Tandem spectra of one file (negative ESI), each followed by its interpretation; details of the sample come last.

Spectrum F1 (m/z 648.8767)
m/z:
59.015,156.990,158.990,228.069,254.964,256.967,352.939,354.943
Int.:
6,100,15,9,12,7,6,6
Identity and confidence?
Reads as salt cluster ion (C11H13O18Na6K2-). Observed at 261 s.

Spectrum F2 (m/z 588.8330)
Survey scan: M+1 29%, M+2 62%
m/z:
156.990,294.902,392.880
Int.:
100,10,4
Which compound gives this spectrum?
Reads as salt cluster ion (C8H7O14ClF3Na4K2-). Observed at 260 s.

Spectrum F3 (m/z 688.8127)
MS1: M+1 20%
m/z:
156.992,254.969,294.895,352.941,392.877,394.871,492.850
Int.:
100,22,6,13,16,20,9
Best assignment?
Reads as inorganic or metal-containing ion. A better scan would help confirm this. Observed at 260 s.

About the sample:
Sample origin: Homo sapiens
Instrument: ABI Sciex 6600 TripleTOF
Preparation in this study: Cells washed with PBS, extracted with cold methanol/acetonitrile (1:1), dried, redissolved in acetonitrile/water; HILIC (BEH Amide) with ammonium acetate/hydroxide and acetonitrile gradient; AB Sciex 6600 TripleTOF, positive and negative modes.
Run details: strain: PLC/PRF/5 (PLC) hepatocellular carcinoma cell line; material: Cultured cells; genotype: circLARP2 knockout; chromatography: HILIC; ACQUITY UPLC BEH Amide (100 x 2.1mm,1.7um)
Study: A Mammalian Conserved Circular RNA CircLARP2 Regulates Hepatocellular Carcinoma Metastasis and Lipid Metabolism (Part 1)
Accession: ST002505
